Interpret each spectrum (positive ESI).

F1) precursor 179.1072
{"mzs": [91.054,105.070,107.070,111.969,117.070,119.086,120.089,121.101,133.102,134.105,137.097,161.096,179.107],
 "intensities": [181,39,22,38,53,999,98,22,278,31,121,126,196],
 "ann": ["C7H7+ (C4H8O2 lost)","","","","C9H9+ (C2H6O2 lost)","C9H11+ (C2H4O2 lost)","","","C10H13+ (CH2O2 lost)","","C9H13O+ (C2H2O lost)","C11H13O+ (H2O lost)","C11H15O2+ (precursor)"]}
Annotation?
Ion C11H15O2+, likely [M+H]+ of C11H14O2; structure open. Estimated probability 0.78. Eluted at 159 s.

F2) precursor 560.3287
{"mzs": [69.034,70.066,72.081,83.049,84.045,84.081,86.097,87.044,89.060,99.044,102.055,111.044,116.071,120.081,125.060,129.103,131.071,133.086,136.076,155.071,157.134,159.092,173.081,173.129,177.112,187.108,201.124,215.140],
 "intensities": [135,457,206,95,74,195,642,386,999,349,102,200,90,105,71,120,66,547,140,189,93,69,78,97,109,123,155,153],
 "ann": ["C4H5O+","C4H8N+","C4H10N+","C5H7O+","C4H6NO+","C5H10N+","C5H12N+","C4H7O2+","C4H9O2+","C5H7O2+","C4H8NO2+","C6H7O2+","C5H10NO2+","C8H10N+","C7H9O2+","C6H13N2O+","C6H11O3+","C6H13O3+","C8H10NO+","C8H11O3+","C8H17N2O+","C10H11N2+","C8H13O4+","C8H17N2O2+","C8H17O4+","C8H15N2O3+","C9H17N2O3+","C10H19N2O3+"]}
Annotation?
Tentative composition C25H46N5O9+. The call may need more than this one scan. Estimated probability 0.56. Eluted at 159 s.

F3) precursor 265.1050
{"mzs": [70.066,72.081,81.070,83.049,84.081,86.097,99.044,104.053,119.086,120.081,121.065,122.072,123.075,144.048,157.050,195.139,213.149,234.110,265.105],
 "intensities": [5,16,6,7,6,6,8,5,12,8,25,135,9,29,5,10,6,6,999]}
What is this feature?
The ion is C12H18NaO5+. This ion alone may not settle the call. Eluted at 159 s.

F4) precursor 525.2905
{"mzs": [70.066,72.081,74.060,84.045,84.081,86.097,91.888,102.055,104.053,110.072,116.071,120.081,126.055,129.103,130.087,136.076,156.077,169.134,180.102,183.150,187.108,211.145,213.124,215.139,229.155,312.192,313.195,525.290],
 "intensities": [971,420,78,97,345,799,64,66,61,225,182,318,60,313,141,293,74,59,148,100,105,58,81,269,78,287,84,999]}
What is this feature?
Candidate ion formulas, none certain: C29H41N4O3S+ 0.21. Fragments with one fitting formula: 169.134 C9H17N2O+, 156.077 C6H10N3O2+, 136.076 C8H10NO+, 130.087 C6H12NO2+, 129.103 C6H13N2O+, 126.055 C6H8NO2+, 120.081 C8H10N+, 116.071 C5H10NO2+, 110.072 C5H8N3+, 102.055 C4H8NO2+, 86.097 C5H12N+, 84.081 C5H10N+, 84.045 C4H6NO+, 74.060 C3H8NO+, 72.081 C4H10N+, 70.066 C4H8N+. Often a marker: 136.076 (tyrosine immonium), 120.081 (phenylalanine immonium), 110.072 (histidine immonium); isomers are possible. Eluted at 160 s.

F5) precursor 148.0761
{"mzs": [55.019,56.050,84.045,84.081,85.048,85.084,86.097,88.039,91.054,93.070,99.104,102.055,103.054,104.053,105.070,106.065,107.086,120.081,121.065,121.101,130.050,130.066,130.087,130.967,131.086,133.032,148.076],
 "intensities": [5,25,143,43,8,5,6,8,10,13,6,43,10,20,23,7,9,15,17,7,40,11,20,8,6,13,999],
 "ann": ["","C3H6N+ (C6H4O lost)","C4H6NO+ (C5H4 lost)","","","","","","C7H7+ (C2H3NO lost)","C7H9+ (C2HNO lost)","","","C8H7+ (CH3NO lost)","","C8H9+ (HNCO lost)","C7H8N+ (C2H2O lost)","","C8H10N+ (CO lost)","C8H9O+ (HCN lost)","","","C9H8N+ (H2O lost)","","","","","C9H10NO+ (precursor)"]}
Annotation?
Tentative composition C9H10NO+. This scan alone may not settle the call. Estimated probability 0.73. Eluted at 160 s.

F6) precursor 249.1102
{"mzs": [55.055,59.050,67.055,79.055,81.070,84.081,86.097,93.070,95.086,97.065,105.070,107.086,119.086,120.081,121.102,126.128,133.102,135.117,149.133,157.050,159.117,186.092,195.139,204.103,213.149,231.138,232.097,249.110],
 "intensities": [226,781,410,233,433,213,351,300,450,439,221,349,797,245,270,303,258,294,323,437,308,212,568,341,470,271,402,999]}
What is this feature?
Fragments with one fitting formula: 157.050 C7H9O4+, 149.133 C11H17+, 135.117 C10H15+, 133.102 C10H13+, 121.102 C9H13+, 120.081 C8H10N+, 119.086 C9H11+, 107.086 C8H11+, 105.070 C8H9+, 97.065 C6H9O+, 95.086 C7H11+, 93.070 C7H9+, 86.097 C5H12N+, 84.081 C5H10N+, 81.070 C6H9+, 79.055 C6H7+, 67.055 C5H7+, 59.050 C3H7O+, 55.055 C4H7+. Often a marker: 120.081 (phenylalanine immonium), 86.097 (leucine or isoleucine immonium), 84.081 (lysine or pipecolate immonium); isomers are possible. Eluted at 161 s.

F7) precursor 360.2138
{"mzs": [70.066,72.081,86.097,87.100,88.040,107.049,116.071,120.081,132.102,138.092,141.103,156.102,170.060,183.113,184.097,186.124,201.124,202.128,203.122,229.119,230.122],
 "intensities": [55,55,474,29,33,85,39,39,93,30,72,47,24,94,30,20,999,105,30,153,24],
 "ann": ["C4H8N+","C4H10N+","C5H12N+","","","C7H7O+","","","C6H14NO2+","","C7H13N2O+","C8H14NO2+","","C9H15N2O2+","","","C9H17N2O3+","","","C10H17N2O4+",""]}
What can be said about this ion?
Tentatively Asp-Leu-Ile, CCC(C)C(NC(=O)C(CC(C)C)NC(=O)C(N)CC(=O)O)C(=O)O or a related isomer (C16H29N3O6, [M+H]+). Class: Polypeptides. Estimated probability 0.51. Eluted at 161 s.
Possible structures for C16H29N3O6 [M+H]+ (probability): Asp-Ile-Ile, CCC(C)C(NC(=O)C(NC(=O)C(N)CC(=O)O)C(C)CC)C(=O)O, p=0.11; Asp-Leu-Ile, CCC(C)C(NC(=O)C(CC(C)C)NC(=O)C(N)CC(=O)O)C(=O)O, p=0.08; Asp-Leu-Leu, CC(C)CC(NC(=O)C(CC(C)C)NC(=O)C(N)CC(=O)O)C(=O)O, p=0.07; Asp-Ile-Leu, CCC(C)C(NC(=O)C(N)CC(=O)O)C(=O)NC(CC(C)C)C(=O)O, p=0.07; something else, p=0.67

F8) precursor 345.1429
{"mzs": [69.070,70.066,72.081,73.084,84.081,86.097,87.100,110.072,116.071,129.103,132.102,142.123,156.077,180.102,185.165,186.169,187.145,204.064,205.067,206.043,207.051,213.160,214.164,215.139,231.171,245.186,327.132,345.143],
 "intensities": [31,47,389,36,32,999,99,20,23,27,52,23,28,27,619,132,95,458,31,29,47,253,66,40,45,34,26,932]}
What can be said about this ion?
Candidate ion formulas, none certain: C13H26KN2O6+ 0.14; C16H22N2NaO5+ 0.10. Fragments with one fitting formula: 132.102 C6H14NO2+, 86.097 C5H12N+, 72.081 C4H10N+. Often a marker: 86.097 (leucine or isoleucine immonium); isomers are possible. Eluted at 161 s.

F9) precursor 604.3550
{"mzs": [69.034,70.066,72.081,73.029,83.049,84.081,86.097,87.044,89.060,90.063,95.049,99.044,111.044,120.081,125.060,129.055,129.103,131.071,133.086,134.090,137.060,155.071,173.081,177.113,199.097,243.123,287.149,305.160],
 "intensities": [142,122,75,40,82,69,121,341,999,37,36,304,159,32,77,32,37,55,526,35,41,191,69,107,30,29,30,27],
 "ann": ["C4H5O+","","","","C5H7O+","","","C4H7O2+","C4H9O2+","","","C5H7O2+","C6H7O2+","","C7H9O2+","","","C6H11O3+","C6H13O3+","","C8H9O2+","C8H11O3+","C8H13O4+","C8H17O4+","","","",""]}
What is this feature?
Ion C26H54NO14+, likely [M+NH4]+ of C26H50O14; structure open. Estimated probability 0.89. Eluted at 162 s.
Possible structures for C26H50O14 [M+NH4]+ (probability): OCCOCCOCCOCCOCCOC1COC2C(OCCOCCOCCOCCOCCO)COC12 (in silico), p=0.11; OCCOCCOCCOCCOCCOCCOC1COC2C(OCCOCCOCCOCCO)COC12 (in silico), p=0.04; something else, p=0.85

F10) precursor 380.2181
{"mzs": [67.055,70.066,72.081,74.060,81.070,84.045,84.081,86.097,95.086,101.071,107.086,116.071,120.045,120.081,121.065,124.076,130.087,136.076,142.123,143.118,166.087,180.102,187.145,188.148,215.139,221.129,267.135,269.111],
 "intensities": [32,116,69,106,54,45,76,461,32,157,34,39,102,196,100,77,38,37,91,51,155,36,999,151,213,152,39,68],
 "ann": ["","C4H8N+","C4H10N+","C3H8NO+","C6H9+","C4H6NO+","C5H10N+","C5H12N+","","C4H9N2O+","","","C7H6NO+","C8H10N+","C8H9O+","C7H10NO+","","","C8H16NO+","C7H15N2O+","C9H12NO2+","","C9H19N2O2+","","C10H19N2O3+","C12H17N2O2+","",""]}
What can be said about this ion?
Tentatively Thr-Ile-Phe, CCC(C)C(NC(=O)C(N)C(C)O)C(=O)NC(Cc1ccccc1)C(=O)O or a related isomer (C19H29N3O5, [M+H]+). Estimated probability 0.52. Eluted at 162 s.
Possible structures for C19H29N3O5 [M+H]+ (probability): Ile-Thr-Phe, CCC(C)C(N)C(=O)NC(C(=O)NC(Cc1ccccc1)C(=O)O)C(C)O, p=0.30; Leu-Thr-Phe, CC(C)CC(N)C(=O)NC(C(=O)NC(Cc1ccccc1)C(=O)O)C(C)O, p=0.08; Thr-Ile-Phe, CCC(C)C(NC(=O)C(N)C(C)O)C(=O)NC(Cc1ccccc1)C(=O)O, p=0.03; something else, p=0.59

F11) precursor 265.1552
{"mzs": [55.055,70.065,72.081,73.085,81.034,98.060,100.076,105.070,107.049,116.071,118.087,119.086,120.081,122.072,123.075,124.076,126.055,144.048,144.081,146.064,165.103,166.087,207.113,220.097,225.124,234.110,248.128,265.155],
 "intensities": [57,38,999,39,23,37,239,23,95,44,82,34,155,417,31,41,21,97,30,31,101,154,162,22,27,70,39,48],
 "ann": ["C4H7+","","C4H10N+","","","","C5H10NO+","","C7H7O+","C5H10NO2+","C5H12NO2+","","C8H10N+","","","","","","","","C9H13N2O+","C9H12NO2+ (C5H9NO lost)","C11H15N2O2+ (C3H6O lost)","","","","","C14H21N2O3+ (precursor)"]}
Annotation?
Tentatively Valylphenylalanine, CC(C)C(N)C(=O)NC(Cc1ccccc1)C(=O)O or a related isomer (C14H20N2O3, [M+H]+). Estimated probability 0.52. Eluted at 163 s.
Possible structures for C14H20N2O3 [M+H]+ (probability): Valylphenylalanine, CC(C)C(N)C(=O)NC(Cc1ccccc1)C(=O)O, p=0.10; something else, p=0.90

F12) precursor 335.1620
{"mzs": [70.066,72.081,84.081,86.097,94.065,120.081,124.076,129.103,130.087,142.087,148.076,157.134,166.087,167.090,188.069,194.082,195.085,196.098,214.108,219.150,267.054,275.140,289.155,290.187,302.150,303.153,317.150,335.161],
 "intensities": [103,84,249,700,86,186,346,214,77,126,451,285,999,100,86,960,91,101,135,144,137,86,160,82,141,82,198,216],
 "ann": ["C4H8N+","C4H10N+","C5H10N+","C5H12N+","C6H8N+","C8H10N+","C7H10NO+","C6H13N2O+","C6H12NO2+","C7H12NO2+","C9H10NO+","C8H17N2O+","C9H12NO2+","","","C10H12NO3+","","C10H14NO3+","C10H16NO4+","C13H19N2O+","","C15H19N2O3+ (C2H4O2 lost)","C16H21N2O3+ (CH2O2 lost)","","","","C17H21N2O4+ (H2O lost)","C17H23N2O5+ (precursor)"]}
Which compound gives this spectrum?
Ion C17H23N2O5+, likely [M+H]+ of C17H22N2O5; structure open. Estimated probability 0.73. Eluted at 164 s.

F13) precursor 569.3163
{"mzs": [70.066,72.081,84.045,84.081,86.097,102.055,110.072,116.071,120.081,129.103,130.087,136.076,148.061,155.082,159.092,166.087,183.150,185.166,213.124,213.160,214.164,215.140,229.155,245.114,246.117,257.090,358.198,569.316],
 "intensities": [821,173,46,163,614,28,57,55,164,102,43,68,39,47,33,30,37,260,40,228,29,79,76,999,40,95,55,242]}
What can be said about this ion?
Candidate ion formulas, none certain: C23H41N10O7+ 0.21. Fragments with one fitting formula: 136.076 C8H10NO+, 129.103 C6H13N2O+, 120.081 C8H10N+, 116.071 C5H10NO2+, 110.072 C5H8N3+, 86.097 C5H12N+, 84.081 C5H10N+, 72.081 C4H10N+, 70.066 C4H8N+. Often a marker: 120.081 (phenylalanine immonium), 86.097 (leucine or isoleucine immonium), 84.081 (lysine or pipecolate immonium); isomers are possible. Eluted at 164 s.

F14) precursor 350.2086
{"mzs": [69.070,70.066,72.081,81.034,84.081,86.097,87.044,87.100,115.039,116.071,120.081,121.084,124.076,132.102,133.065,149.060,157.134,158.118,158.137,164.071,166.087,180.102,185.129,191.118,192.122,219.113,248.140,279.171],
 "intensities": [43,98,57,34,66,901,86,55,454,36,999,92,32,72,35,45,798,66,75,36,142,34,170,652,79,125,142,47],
 "ann": ["C5H9+","C4H8N+","C4H10N+","","C5H10N+","C5H12N+","C4H7O2+","","C5H7O3+","","C8H10N+","","","C6H14NO2+","","C9H9O2+","C8H17N2O+","C8H16NO2+","","","C9H12NO2+","","C9H17N2O2+","C11H15N2O+","","C12H15N2O2+","C13H18N3O2+","C15H23N2O3+ (C3H5NO lost)"]}
Identity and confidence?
Tentatively Ala-Phe-Ile, CCC(C)C(NC(=O)C(Cc1ccccc1)NC(=O)C(C)N)C(=O)O or a related isomer (C18H27N3O4, [M+H]+). Estimated probability 0.51. Eluted at 164 s.
Possible structures for C18H27N3O4 [M+H]+ (probability): Ala-Phe-Leu, CC(C)CC(NC(=O)C(Cc1ccccc1)NC(=O)C(C)N)C(=O)O, p=0.16; Ala-Phe-Ile, CCC(C)C(NC(=O)C(Cc1ccccc1)NC(=O)C(C)N)C(=O)O, p=0.12; something else, p=0.72

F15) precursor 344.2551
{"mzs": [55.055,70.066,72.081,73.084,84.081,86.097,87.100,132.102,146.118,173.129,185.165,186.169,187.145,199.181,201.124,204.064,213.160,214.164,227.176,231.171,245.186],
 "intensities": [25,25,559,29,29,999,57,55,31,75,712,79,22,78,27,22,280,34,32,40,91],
 "ann": ["","","C4H10N+","","","C5H12N+","","C6H14NO2+","","C8H17N2O2+","C10H21N2O+","","","C11H23N2O+","","","C11H21N2O2+","","","","C12H25N2O3+ (C5H9NO lost)"]}
Annotation?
Tentatively Val-Leu-Ile, CCC(C)C(NC(=O)C(CC(C)C)NC(=O)C(N)C(C)C)C(=O)O or a related isomer (C17H33N3O4, [M+H]+). Estimated probability 0.52. Eluted at 165 s.
Possible structures for C17H33N3O4 [M+H]+ (probability): Val-Ile-Ile, CCC(C)C(NC(=O)C(NC(=O)C(N)C(C)C)C(C)CC)C(=O)O, p=0.06; Val-Ile-Leu, CCC(C)C(NC(=O)C(N)C(C)C)C(=O)NC(CC(C)C)C(=O)O, p=0.04; Val-Leu-Ile, CCC(C)C(NC(=O)C(CC(C)C)NC(=O)C(N)C(C)C)C(=O)O, p=0.03; something else, p=0.87

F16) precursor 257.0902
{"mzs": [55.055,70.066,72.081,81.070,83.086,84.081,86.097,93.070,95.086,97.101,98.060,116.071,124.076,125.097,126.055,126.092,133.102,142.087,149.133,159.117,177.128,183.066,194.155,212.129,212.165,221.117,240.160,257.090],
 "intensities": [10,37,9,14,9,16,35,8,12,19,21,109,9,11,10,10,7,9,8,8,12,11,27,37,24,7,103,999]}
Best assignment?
The ion is C12H14N2NaO3+. This ion alone may not settle the call. Eluted at 165 s.

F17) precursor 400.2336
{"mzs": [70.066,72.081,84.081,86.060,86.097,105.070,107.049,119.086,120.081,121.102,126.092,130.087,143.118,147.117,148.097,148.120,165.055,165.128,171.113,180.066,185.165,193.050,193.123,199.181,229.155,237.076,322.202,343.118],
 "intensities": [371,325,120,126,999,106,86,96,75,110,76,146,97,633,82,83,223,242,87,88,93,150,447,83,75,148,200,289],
 "ann": ["C4H8N+","C4H10N+","C5H10N+","C4H8NO+","C5H12N+","C8H9+","C7H7O+","C9H11+","C8H10N+","C9H13+","C7H12NO+","C6H12NO2+","","C11H15+","C6H14NO3+","","C9H9O3+","C11H17O+","","C9H10NO3+","","C10H9O4+","C12H17O2+","","","","C18H28NO4+ (C2H6O3 lost)",""]}
Identity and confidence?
Tentative composition C20H34NO7+. Estimated probability 0.56. Eluted at 166 s.

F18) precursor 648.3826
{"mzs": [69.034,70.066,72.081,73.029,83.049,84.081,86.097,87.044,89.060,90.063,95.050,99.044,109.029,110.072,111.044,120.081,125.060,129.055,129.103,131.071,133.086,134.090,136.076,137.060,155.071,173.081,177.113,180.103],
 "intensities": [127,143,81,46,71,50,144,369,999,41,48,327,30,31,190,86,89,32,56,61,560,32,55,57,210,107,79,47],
 "ann": ["C4H5O+","","","C3H5O2+","C5H7O+","","","C4H7O2+","C4H9O2+","","C6H7O+","C5H7O2+","","","C6H7O2+","","C7H9O2+","","","C6H11O3+","C6H13O3+","","","C8H9O2+","C8H11O3+","C8H13O4+","C8H17O4+","C10H14NO2+"]}
What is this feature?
Ion C28H58NO15+, likely [M+NH4]+ of C28H54O15; structure open. Estimated probability 0.83. Eluted at 166 s.

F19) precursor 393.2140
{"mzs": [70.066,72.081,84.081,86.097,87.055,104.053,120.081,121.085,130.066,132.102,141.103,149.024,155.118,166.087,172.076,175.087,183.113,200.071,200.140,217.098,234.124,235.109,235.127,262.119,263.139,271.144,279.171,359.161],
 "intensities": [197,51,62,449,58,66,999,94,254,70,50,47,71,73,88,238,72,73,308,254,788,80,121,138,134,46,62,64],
 "ann": ["C4H8N+","C4H10N+","C5H10N+","C5H12N+","C3H7N2O+","","C8H10N+","","C9H8N+","C6H14NO2+","C7H13N2O+","C8H5O3+","C8H15N2O+","C9H12NO2+","C11H10NO+","C10H11N2O+","C9H15N2O2+","C12H10NO2+","C9H18N3O2+","C12H13N2O2+","C12H16N3O2+","C12H15N2O3+","","C13H16N3O3+","C14H19N2O3+","C16H19N2O2+","C15H23N2O3+",""]}
What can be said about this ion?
Tentatively Asn-Phe-Leu, CC(C)CC(NC(=O)C(Cc1ccccc1)NC(=O)C(N)CC(N)=O)C(=O)O or a related isomer (C19H28N4O5, [M+H]+). Estimated probability 0.53. Eluted at 166 s.
Possible structures for C19H28N4O5 [M+H]+ (probability): Asn-Phe-Leu, CC(C)CC(NC(=O)C(Cc1ccccc1)NC(=O)C(N)CC(N)=O)C(=O)O, p=0.32; Asn-Phe-Ile, CCC(C)C(NC(=O)C(Cc1ccccc1)NC(=O)C(N)CC(N)=O)C(=O)O, p=0.09; something else, p=0.59

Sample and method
Species: Homo sapiens
Instrument: Q Exactive
Sample metadata: extract: methanol-water (1:1); material form: lyophilized; method: Q Exactive, C18 reverse phase, positive mode; treatment: omnivore diet; material: feces
Study: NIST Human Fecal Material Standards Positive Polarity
